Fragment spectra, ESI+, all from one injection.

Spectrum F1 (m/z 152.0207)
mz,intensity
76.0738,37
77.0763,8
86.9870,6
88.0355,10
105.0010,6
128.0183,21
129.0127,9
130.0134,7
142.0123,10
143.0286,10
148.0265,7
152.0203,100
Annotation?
No confident formula. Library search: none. tR 0.2 min.

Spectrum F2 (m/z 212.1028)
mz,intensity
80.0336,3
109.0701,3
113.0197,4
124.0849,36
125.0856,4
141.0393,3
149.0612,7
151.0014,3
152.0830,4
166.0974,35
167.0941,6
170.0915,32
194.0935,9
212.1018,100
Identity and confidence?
Ion C9H14N3O3+, likely [M+H]+ of C9H13N3O3; structure open. Likely class: Carboxylic acids and derivatives. Estimated probability 0.82. tR 0.3 min.
Chance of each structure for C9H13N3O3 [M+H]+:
N-Acetyl-1-methyl-histidine, CC(=O)NC(Cc1cn(C)cn1)C(=O)O 0.34
N-Acetyl-3-methylhistidine, CC(=O)NC(Cc1cncn1C)C(=O)O 0.04
something else 0.62
Assigned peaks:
m/z 80.0336 CH6NO3+
m/z 124.0849 C6H10N3+
m/z 166.0974 C8H12N3O+
m/z 170.0915 C7H12N3O2+
m/z 194.0935 C9H12N3O2+
m/z 212.1018 C9H14N3O3+ (precursor)

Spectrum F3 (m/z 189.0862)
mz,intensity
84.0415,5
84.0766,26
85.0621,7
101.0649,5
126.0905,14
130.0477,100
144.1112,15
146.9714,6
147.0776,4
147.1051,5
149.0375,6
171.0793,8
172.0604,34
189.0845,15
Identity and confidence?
[M+H]+ of C7H12N2O4; best candidate, uncertain: Aceglutamide, CC(=O)NC(CCC(N)=O)C(=O)O. Likely class: Carboxylic acids and derivatives. Estimated probability 0.56. tR 0.3 min.
Chance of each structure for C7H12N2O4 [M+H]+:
Aceglutamide, CC(=O)NC(CCC(N)=O)C(=O)O 0.56
something else 0.44
Assigned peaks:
m/z 130.0477 C5H8NO3+
m/z 172.0604 C7H10NO4+
m/z 189.0845 C7H13N2O4+ (precursor)

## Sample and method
Source: Homo sapiens
MS platform: maXis
Study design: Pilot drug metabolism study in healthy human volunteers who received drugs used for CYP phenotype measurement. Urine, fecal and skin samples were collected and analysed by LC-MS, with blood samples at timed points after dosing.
Clinical group: healthy
Material: urine
Title: DrugMetabolism
